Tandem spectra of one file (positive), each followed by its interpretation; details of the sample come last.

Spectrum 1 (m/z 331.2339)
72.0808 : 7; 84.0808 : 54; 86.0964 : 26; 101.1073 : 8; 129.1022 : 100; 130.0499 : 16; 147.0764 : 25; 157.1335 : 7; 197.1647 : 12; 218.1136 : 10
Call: [M+H]+ of C15H30N4O4; a weak lead is Lys-Ala-Leu, CC(C)CC(NC(=O)C(C)NC(=O)C(N)CCCCN)C(=O)O or something close to it. Likely class: Polypeptides. tR 1.6 min.
Ranked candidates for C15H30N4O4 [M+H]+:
Lys-Ala-Ile, CCC(C)C(NC(=O)C(C)NC(=O)C(N)CCCCN)C(=O)O 0.30
Lys-Ala-Leu, CC(C)CC(NC(=O)C(C)NC(=O)C(N)CCCCN)C(=O)O 0.12
Lys-Ile-Ala, CCC(C)C(NC(=O)C(N)CCCCN)C(=O)NC(C)C(=O)O 0.05
something else 0.53

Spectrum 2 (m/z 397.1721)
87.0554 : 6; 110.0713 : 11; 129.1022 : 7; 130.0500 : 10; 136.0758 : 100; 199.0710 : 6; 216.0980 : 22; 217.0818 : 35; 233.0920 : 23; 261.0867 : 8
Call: [M+H]+ of C17H24N4O7; a weak lead is Tyr-Asn-Thr, CC(O)C(NC(=O)C(CC(N)=O)NC(=O)C(N)Cc1ccc(O)cc1)C(=O)O or something close to it. tR 1.8 min.
Ranked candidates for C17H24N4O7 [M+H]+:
Tyr-Asn-Thr, CC(O)C(NC(=O)C(CC(N)=O)NC(=O)C(N)Cc1ccc(O)cc1)C(=O)O 0.67
something else 0.33

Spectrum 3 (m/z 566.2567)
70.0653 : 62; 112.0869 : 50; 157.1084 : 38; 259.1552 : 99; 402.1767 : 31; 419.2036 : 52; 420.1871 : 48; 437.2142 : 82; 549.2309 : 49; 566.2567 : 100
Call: Likely formula C24H35N7O9 ([M+H]+, ion C24H36N7O9+). tR 2.2 min.

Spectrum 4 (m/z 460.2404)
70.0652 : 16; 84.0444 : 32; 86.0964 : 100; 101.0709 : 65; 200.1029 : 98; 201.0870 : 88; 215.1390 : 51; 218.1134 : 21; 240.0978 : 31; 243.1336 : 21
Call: Peaks explained: 201.0870 C8H13N2O4+, 200.1029 C8H14N3O3+, 101.0709 C4H9N2O+, 86.0964 C5H12N+. Tentative composition C19H34N5O8+. tR 2.1 min.

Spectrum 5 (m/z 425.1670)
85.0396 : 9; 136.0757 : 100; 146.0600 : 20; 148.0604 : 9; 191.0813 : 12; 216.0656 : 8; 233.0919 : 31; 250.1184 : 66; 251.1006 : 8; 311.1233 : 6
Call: [M+H]+ of C18H24N4O8; probably Asn-Tyr-Glu, NC(=O)CC(N)C(=O)NC(Cc1ccc(O)cc1)C(=O)NC(CCC(=O)O)C(=O)O or a near isomer. Likely class: Polypeptides. tR 2.1 min.
Ranked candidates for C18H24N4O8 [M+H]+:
Asn-Tyr-Glu, NC(=O)CC(N)C(=O)NC(Cc1ccc(O)cc1)C(=O)NC(CCC(=O)O)C(=O)O 0.74
something else 0.26

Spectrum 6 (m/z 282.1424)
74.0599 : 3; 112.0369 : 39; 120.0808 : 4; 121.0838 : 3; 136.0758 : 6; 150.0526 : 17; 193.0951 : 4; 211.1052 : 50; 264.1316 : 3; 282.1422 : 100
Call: [M+Na]+ of C11H21N3O4; a weak lead is Val-Ala-Ala, CC(NC(=O)C(C)NC(=O)C(N)C(C)C)C(=O)O or something close to it. tR 1.8 min.
Ranked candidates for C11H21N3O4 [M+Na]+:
Val-Ala-Ala, CC(NC(=O)C(C)NC(=O)C(N)C(C)C)C(=O)O 0.41
Ala-Val-Ala, CC(N)C(=O)NC(C(=O)NC(C)C(=O)O)C(C)C 0.05
something else 0.54

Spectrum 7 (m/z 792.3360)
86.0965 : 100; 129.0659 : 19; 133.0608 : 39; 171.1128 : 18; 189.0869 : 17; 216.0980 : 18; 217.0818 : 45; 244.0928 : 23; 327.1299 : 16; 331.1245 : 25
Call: Low-mass fragments fit 171.1128 C8H15N2O2+, 129.0659 C5H9N2O2+, 86.0965 C5H12N+. Possible markers: 86.0965 (leucine or isoleucine immonium). tR 2.2 min.

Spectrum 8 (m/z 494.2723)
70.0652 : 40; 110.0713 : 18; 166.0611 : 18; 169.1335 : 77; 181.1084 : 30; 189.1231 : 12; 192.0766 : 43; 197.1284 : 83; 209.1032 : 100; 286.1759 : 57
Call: Assigned ions: 209.1032 C9H13N4O2+, 197.1284 C10H17N2O2+, 169.1335 C9H17N2O+. Tentative composition C22H36N7O6+. tR 2.0 min.

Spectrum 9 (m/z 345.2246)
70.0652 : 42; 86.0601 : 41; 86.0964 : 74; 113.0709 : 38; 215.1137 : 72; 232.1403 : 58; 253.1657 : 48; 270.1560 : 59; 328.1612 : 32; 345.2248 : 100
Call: [M+H]+ of C14H28N6O4; a weak lead is Ile-Arg-Gly, CCC(C)C(N)C(=O)NC(CCCN=C(N)N)C(=O)NCC(=O)O or something close to it. tR 1.8 min.
Ranked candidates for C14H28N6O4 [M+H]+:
Ile-Arg-Gly, CCC(C)C(N)C(=O)NC(CCCN=C(N)N)C(=O)NCC(=O)O 0.13
Leu-Arg-Gly, CC(C)CC(N)C(=O)NC(CCCN=C(N)N)C(=O)NCC(=O)O 0.09
something else 0.78

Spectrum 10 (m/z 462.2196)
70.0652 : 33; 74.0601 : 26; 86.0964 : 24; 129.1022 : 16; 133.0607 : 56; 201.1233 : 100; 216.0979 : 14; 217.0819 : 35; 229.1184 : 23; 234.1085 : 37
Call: Tentative composition C18H32N5O9+. tR 2.0 min.

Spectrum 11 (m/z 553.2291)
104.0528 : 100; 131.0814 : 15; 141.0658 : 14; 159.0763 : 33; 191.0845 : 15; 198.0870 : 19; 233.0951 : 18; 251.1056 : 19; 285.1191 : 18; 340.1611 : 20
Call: Assigned ions: 251.1056 C9H19N2O4S+, 198.0870 C8H12N3O3+, 159.0763 C6H11N2O3+, 104.0528 C4H10NS+. Likely formula C20H36N6O10S ([M+H]+, ion C20H37N6O10S+). tR 2.1 min.

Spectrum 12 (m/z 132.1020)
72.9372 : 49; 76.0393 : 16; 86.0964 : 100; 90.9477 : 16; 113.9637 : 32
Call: [M+H]+ of C6H13NO2; a weak lead is Isoleucine, CCC(C)C(N)C(=O)O or something close to it. Likely class: Carboxylic acids and derivatives. tR 2.0 min.
Ranked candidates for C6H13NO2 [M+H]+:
Isoleucine, CCC(C)C(N)C(=O)O 0.60
Leucine, CC(C)CC(N)C(=O)O 0.06
something else 0.34

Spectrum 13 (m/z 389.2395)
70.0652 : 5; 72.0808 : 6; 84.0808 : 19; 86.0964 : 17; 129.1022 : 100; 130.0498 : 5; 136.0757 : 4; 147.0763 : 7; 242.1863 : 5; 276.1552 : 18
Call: Likely formula C17H32N4O6 ([M+H]+, ion C17H33N4O6+). tR 1.7 min.
Ranked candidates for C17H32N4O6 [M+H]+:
Lys-Glu-Ile, CCC(C)C(NC(=O)C(CCC(=O)O)NC(=O)C(N)CCCCN)C(=O)O 0.08
Lys-Glu-Leu, CC(C)CC(NC(=O)C(CCC(=O)O)NC(=O)C(N)CCCCN)C(=O)O 0.08
something else 0.84

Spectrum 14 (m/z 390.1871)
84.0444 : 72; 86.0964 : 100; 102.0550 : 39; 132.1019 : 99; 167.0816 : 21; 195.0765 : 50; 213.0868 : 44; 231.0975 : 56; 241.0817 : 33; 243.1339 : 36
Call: [M+H]+ of C16H27N3O8; a weak lead is Glu-Glu-Leu, CC(C)CC(NC(=O)C(CCC(=O)O)NC(=O)C(N)CCC(=O)O)C(=O)O or something close to it. tR 2.6 min.
Ranked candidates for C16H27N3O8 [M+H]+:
Glu-Glu-Leu, CC(C)CC(NC(=O)C(CCC(=O)O)NC(=O)C(N)CCC(=O)O)C(=O)O 0.34
Glu-Glu-Ile, CCC(C)C(NC(=O)C(CCC(=O)O)NC(=O)C(N)CCC(=O)O)C(=O)O 0.10
something else 0.56

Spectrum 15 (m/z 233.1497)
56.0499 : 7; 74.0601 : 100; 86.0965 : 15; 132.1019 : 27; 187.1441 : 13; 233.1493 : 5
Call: Likely formula C10H20N2O4 ([M+H]+, ion C10H21N2O4+). Likely class: Carboxylic acids and derivatives. tR 2.4 min.
Ranked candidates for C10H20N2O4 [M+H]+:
Threonylleucine, CC(C)CC(NC(=O)C(N)C(C)O)C(=O)O 0.30
Thr-Ile, CCC(C)C(NC(=O)C(N)C(C)O)C(=O)O 0.10
something else 0.60

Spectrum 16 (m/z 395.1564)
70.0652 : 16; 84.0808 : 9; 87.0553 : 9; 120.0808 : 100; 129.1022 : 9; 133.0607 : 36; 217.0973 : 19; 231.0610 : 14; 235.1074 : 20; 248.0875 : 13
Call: Peaks explained: 235.1074 C12H15N2O3+, 133.0607 C4H9N2O3+, 120.0808 C8H10N+. [M+H]+ of C17H22N4O7; a weak lead is Phe-Asp-Asn, NC(=O)CC(NC(=O)C(CC(=O)O)NC(=O)C(N)Cc1ccccc1)C(=O)O or something close to it. Likely class: Polypeptides. tR 1.9 min.
Ranked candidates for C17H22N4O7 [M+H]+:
Phe-Asp-Asn, NC(=O)CC(NC(=O)C(CC(=O)O)NC(=O)C(N)Cc1ccccc1)C(=O)O 0.67
something else 0.33

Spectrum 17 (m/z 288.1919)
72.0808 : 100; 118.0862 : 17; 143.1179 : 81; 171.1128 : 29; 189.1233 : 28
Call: Main product ions: 189.1233 C8H17N2O3+, 171.1128 C8H15N2O2+, 143.1179 C7H15N2O+, 118.0862 C5H12NO2+, 72.0808 C4H10N+. [M+H]+ of C13H25N3O4; a weak lead is Val-Ala-Val, CC(NC(=O)C(N)C(C)C)C(=O)NC(C(=O)O)C(C)C or something close to it. Likely class: Polypeptides. tR 2.6 min.
Ranked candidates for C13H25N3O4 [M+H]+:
Val-Ala-Val, CC(NC(=O)C(N)C(C)C)C(=O)NC(C(=O)O)C(C)C 0.53
something else 0.47

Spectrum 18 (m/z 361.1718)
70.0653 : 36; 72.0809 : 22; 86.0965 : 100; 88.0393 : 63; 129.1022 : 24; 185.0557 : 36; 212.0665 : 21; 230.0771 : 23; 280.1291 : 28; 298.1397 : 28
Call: Fragments: 88.0393 C3H6NO2+, 86.0965 C5H12N+. [M+H]+ of C14H24N4O7; a weak lead is Asn-Asp-Ile, CCC(C)C(NC(=O)C(CC(=O)O)NC(=O)C(N)CC(N)=O)C(=O)O or something close to it. Likely class: Polypeptides. tR 2.4 min.
Ranked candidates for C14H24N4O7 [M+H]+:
Asn-Asp-Ile, CCC(C)C(NC(=O)C(CC(=O)O)NC(=O)C(N)CC(N)=O)C(=O)O 0.31
Asn-Asp-Leu, CC(C)CC(NC(=O)C(CC(=O)O)NC(=O)C(N)CC(N)=O)C(=O)O 0.06
something else 0.63

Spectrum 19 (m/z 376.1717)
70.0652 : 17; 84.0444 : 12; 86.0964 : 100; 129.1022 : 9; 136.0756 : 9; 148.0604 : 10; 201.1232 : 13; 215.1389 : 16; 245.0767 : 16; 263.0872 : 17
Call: Main product ions: 263.0872 C9H15N2O7+, 215.1389 C10H19N2O3+, 86.0964 C5H12N+, 70.0652 C4H8N+. [M+H]+ of C15H25N3O8; a weak lead is Ile-Glu-Asp, CCC(C)C(N)C(=O)NC(CCC(=O)O)C(=O)NC(CC(=O)O)C(=O)O or something close to it. Likely class: Polypeptides. tR 2.0 min.
Ranked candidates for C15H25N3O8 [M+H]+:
Ile-Glu-Asp, CCC(C)C(N)C(=O)NC(CCC(=O)O)C(=O)NC(CC(=O)O)C(=O)O 0.33
Leu-Glu-Asp, CC(C)CC(N)C(=O)NC(CCC(=O)O)C(=O)NC(CC(=O)O)C(=O)O 0.05
something else 0.62

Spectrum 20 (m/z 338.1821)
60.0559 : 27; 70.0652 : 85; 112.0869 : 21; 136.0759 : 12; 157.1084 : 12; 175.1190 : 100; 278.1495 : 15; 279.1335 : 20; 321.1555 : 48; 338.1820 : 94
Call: [M+H]+ of C15H23N5O4; a weak lead is Arginyltyrosine, N=C(N)NCCCC(N)C(=O)NC(Cc1ccc(O)cc1)C(=O)O or something close to it. Likely class: Carboxylic acids and derivatives. tR 1.5 min.
Ranked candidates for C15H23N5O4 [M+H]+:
Arginyltyrosine, N=C(N)NCCCC(N)C(=O)NC(Cc1ccc(O)cc1)C(=O)O 0.25
Kyotorphin, N=C(N)NCCCC(NC(=O)C(N)Cc1ccc(O)cc1)C(=O)O 0.10
something else 0.65

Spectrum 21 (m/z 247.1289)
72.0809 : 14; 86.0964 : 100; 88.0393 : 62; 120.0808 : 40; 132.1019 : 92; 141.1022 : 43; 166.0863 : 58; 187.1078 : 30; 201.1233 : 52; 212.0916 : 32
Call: [M+H]+ of C10H18N2O5; a weak lead is aspartylleucine, CC(C)CC(NC(=O)C(N)CC(=O)O)C(=O)O or something close to it. Likely class: Carboxylic acids and derivatives. tR 2.4 min.
Ranked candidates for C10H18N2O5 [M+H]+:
aspartylleucine, CC(C)CC(NC(=O)C(N)CC(=O)O)C(=O)O 0.65
Asp-Ile, CCC(C)C(NC(=O)C(N)CC(=O)O)C(=O)O 0.08
something else 0.27

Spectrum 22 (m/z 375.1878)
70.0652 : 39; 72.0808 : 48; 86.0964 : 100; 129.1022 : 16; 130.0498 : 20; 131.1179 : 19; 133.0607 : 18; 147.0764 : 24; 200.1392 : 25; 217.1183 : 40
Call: [M+H]+ of C15H26N4O7; a weak lead is Leu-Asp-Gln, CC(C)CC(N)C(=O)NC(CC(=O)O)C(=O)NC(CCC(N)=O)C(=O)O or something close to it. tR 1.7 min.

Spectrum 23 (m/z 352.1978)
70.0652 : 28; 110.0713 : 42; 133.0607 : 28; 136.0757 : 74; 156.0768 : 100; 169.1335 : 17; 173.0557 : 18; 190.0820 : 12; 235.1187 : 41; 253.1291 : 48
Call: [M+H]+ of C16H25N5O4; a weak lead is CC(C)C(N)C(=O)N1CCCC1C(=O)NC(Cc1cnc[nH]1)C(=O)O or something close to it. tR 1.6 min.
Ranked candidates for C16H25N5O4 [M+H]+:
CC(C)C(N)C(=O)N1CCCC1C(=O)NC(Cc1cnc[nH]1)C(=O)O 0.36
something else 0.64

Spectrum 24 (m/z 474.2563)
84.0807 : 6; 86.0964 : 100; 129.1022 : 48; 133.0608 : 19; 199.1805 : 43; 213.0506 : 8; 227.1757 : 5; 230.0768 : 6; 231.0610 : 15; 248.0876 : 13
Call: Likely formula C20H35N5O8 ([M+H]+, ion C20H36N5O8+). tR 2.3 min.
Ranked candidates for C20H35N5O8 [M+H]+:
CCC(C)C(NC(=O)C(N)CC(C)C)C(=O)NC(CC(=O)O)C(=O)NC(CC(N)=O)C(=O)O (in silico) 0.04
CCC(C)C(N)C(=O)NC(C(=O)NC(CC(=O)O)C(=O)NC(CC(N)=O)C(=O)O)C(C)CC (in silico) 0.03
CC(C)CC(N)C(=O)NC(CC(C)C)C(=O)NC(CC(=O)O)C(=O)NC(CC(N)=O)C(=O)O (in silico) 0.03
something else 0.90

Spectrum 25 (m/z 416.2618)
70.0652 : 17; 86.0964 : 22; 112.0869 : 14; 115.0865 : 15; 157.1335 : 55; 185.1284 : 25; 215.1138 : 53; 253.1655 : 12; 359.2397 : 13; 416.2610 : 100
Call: Tentative composition C17H34N7O5+. tR 1.8 min.

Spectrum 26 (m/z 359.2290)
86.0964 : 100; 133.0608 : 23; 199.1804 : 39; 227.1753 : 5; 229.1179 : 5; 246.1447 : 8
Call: [M+H]+ of C16H30N4O5; a weak lead is Ile-Leu-Asn, CCC(C)C(N)C(=O)NC(CC(C)C)C(=O)NC(CC(N)=O)C(=O)O or something close to it. Likely class: Polypeptides. tR 2.5 min.
Ranked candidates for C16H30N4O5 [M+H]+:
Ile-Leu-Asn, CCC(C)C(N)C(=O)NC(CC(C)C)C(=O)NC(CC(N)=O)C(=O)O 0.11
Leu-Leu-Asn, CC(C)CC(N)C(=O)NC(CC(C)C)C(=O)NC(CC(N)=O)C(=O)O 0.06
Leu-Ile-Asn, CCC(C)C(NC(=O)C(N)CC(C)C)C(=O)NC(CC(N)=O)C(=O)O 0.05
Ile-Ile-Asn, CCC(C)C(N)C(=O)NC(C(=O)NC(CC(N)=O)C(=O)O)C(C)CC 0.05
something else 0.73

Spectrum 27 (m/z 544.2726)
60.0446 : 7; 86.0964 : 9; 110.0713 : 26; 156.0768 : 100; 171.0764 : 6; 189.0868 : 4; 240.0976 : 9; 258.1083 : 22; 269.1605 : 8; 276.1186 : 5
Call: Tentative composition C22H38N7O9+. tR 1.7 min.

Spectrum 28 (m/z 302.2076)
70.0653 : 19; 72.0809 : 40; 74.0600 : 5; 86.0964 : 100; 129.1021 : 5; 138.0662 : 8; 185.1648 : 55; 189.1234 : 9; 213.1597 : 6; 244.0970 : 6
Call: Fragment formulas: 185.1648 C10H21N2O+, 86.0964 C5H12N+. [M+H]+ of C14H27N3O4; a weak lead is Ile-Val-Ala, CCC(C)C(N)C(=O)NC(C(=O)NC(C)C(=O)O)C(C)C or something close to it. tR 2.5 min.
Ranked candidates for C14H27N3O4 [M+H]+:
Ile-Val-Ala, CCC(C)C(N)C(=O)NC(C(=O)NC(C)C(=O)O)C(C)C 0.24
Val-Ile-Ala, CCC(C)C(NC(=O)C(N)C(C)C)C(=O)NC(C)C(=O)O 0.04
Leu-Val-Ala, CC(C)CC(N)C(=O)NC(C(=O)NC(C)C(=O)O)C(C)C 0.03
something else 0.69

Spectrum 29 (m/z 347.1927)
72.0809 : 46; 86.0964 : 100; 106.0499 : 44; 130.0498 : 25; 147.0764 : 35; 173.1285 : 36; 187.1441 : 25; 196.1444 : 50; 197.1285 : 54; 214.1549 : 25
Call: Fragments: 197.1285 C10H17N2O2+, 86.0964 C5H12N+. [M+H]+ of C14H26N4O6; a weak lead is Gln-Leu-Ser, CC(C)CC(NC(=O)C(N)CCC(N)=O)C(=O)NC(CO)C(=O)O or something close to it. Likely class: Polypeptides. tR 1.8 min.
Ranked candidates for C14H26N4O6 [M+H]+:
Gln-Leu-Ser, CC(C)CC(NC(=O)C(N)CCC(N)=O)C(=O)NC(CO)C(=O)O 0.40
Gln-Ile-Ser, CCC(C)C(NC(=O)C(N)CCC(N)=O)C(=O)NC(CO)C(=O)O 0.05
something else 0.55

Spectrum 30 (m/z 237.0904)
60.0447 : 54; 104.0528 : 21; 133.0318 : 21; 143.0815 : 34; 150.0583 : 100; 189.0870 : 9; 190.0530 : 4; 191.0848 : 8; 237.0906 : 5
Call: Fragments: 150.0583 C5H12NO2S+, 60.0447 C2H6NO+. [M+H]+ of C8H16N2O4S; a weak lead is Serylmethionine, CSCCC(NC(=O)C(N)CO)C(=O)O or something close to it. Likely class: Carboxylic acids and derivatives. tR 1.5 min.
Ranked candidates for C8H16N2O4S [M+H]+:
Serylmethionine, CSCCC(NC(=O)C(N)CO)C(=O)O 0.54
something else 0.46

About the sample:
Study organism: Mammalia
Acquired on: Q Exactive
Study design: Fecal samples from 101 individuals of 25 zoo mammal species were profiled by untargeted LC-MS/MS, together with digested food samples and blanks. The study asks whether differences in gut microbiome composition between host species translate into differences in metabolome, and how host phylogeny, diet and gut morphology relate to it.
Extract: 50% methanol
Method: LC-MS/MS, Q Exactive, DDA
Material: in vitro digested food
Title: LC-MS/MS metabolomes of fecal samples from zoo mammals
Tags: Feces
